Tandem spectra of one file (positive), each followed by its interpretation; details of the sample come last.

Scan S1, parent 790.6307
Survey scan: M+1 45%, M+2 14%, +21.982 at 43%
tall, 33-100% | 678.6409 [C43H84NO4+]
medium, 8-33% | 184.0746 679.6389 680.6484
short, 0-8% | 262.2578 280.2575 298.2806 299.2815 660.4213 660.6514 681.6394
Which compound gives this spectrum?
Tentative composition C44H89NO8P+. Elutes at 297 s. CE 20.

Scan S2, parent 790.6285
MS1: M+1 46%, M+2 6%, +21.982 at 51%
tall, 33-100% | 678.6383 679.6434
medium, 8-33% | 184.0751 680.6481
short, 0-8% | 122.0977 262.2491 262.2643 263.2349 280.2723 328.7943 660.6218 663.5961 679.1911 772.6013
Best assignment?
Tentative composition C44H89NO8P+. Elutes at 298 s. CE 20.

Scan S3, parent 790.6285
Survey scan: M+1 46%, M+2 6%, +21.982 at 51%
tall, 33-100% | 678.6346 679.6430
medium, 8-33% | 184.0748 679.6689 681.6627
short, 0-8% | 262.2458 262.2568 281.2722 298.2914 482.4116 660.6371 661.6401 679.5907 680.6318 680.6591 [C43H86NO4+]
What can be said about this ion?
Tentative composition C44H89NO8P+. Elutes at 298 s. CE 20.

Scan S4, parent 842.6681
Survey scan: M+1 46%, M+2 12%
tall, 33-100% | 280.2614 [C18H34NO+] 662.6116 [C42H80NO4+] 663.6176 680.6025 [C45H78NO3+] 680.6335 [C46H82NO2+] 681.6328 [C43H85O5+] 823.6722
medium, 8-33% | 233.2360 262.2494 298.2742 [C18H36NO2+] 644.5842 [C38H78NO6+] 645.6004 657.5870 680.5605
short, 0-8% | 110.1094 111.1204 177.1639 [C13H21+] 219.2202 250.2513 [C17H32N+] 263.2474 263.2677 281.2625 281.2762 298.2581 302.8029 424.3813 [C26H50NO3+] 477.3349 478.4303 627.5667 644.6226 [C39H82NO5+] 645.5746 [C42H77O4+] 645.6343 [C47H81+] 663.3842 664.6104 [C45H78NO2+] 681.9485 740.5823 [C46H78NO6+]
Best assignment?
C48H92NO10+; most likely C48H91NO10 as [M+H]+. No structure assigned. Likely class: Sphingolipids. Elutes at 295 s. CE 20.

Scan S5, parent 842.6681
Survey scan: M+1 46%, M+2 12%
tall, 33-100% | 662.6032 [C42H80NO4+] 680.6180 [C42H82NO5+] 681.6249
medium, 8-33% | 262.2551 [C18H32N+] 280.2708 644.6060 [C46H78N+] 657.5740 663.6063 664.6034 [C45H78NO2+] 682.6058
short, 0-8% | 133.1104 137.1389 163.1508 177.0521 184.0741 231.1745 263.2430 281.2524 281.2668 298.2755 [C18H36NO2+] 331.2715 366.8991 455.3781 645.5887 646.6010 657.6121 659.5839 [C39H79O7+] 662.5161 682.6436 710.2417 729.1199
Which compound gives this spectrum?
Likely the lipid HexCer 42:2;O4 (C48H91NO10, [M+H]+). Elutes at 295 s. CE 20.

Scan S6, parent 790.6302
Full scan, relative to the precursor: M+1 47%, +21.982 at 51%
tall, 33-100% | 678.6375 679.6417
medium, 8-33% | 184.0671 184.0768 [C12H10NO+] 262.2538 [C18H32N+] 280.2644 [C18H34NO+] 298.2759 [C18H36NO2+] 680.6547
short, 0-8% | 137.1421 195.8892 248.1403 263.2580 299.2849 602.5296 660.6111 661.6551 679.8273
What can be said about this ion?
Tentative composition C44H89NO8P+. Elutes at 298 s. CE 20.

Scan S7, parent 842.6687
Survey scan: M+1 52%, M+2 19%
tall, 33-100% | 662.6064 [C42H80NO4+] 663.6130 [C46H79O2+] 680.6227 [C42H82NO5+] 681.6216 [C46H81O3+]
medium, 8-33% | 262.2541 [C18H32N+] 280.2581 280.2707 298.2701 455.3878 [C31H51O2+] 644.5928 [C42H78NO3+] 657.5870 664.6220 [C42H82NO4+] 680.5967 [C45H78NO3+] 808.6162
short, 0-8% | 123.1191 139.1544 233.2346 245.2315 263.2433 263.2623 281.2647 298.2843 299.2829 337.3473 422.7436 424.3803 [C26H50NO3+] 626.5964 627.5975 644.5640 645.5873 645.6166 [C43H81O3+] 664.5838 [C41H78NO5+] 667.6615 [C43H87O4+] 681.5316 682.6213 842.6778 [precursor]
Identity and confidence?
A weak lead: HexCer 42:2;O4, C48H91NO10, [M+H]+. Elutes at 294 s. CE 20.

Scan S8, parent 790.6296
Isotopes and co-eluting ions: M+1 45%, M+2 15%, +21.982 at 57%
tall, 33-100% | 678.6407 [C43H84NO4+] 679.6434
medium, 8-33% | 184.0793 280.2620 [C18H34NO+] 680.6472
short, 0-8% | 109.1060 184.0704 262.2584 281.2702 298.2785 660.6393 679.5399
Identity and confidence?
Tentative composition C44H89NO8P+. Elutes at 297 s. CE 20.

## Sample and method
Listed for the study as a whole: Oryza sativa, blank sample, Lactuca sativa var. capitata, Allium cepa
Acquired on: Waters Xevo G2 Q-Tof
Run details: tissue: leaf, stem; organism: Eutrema japonicum
Title: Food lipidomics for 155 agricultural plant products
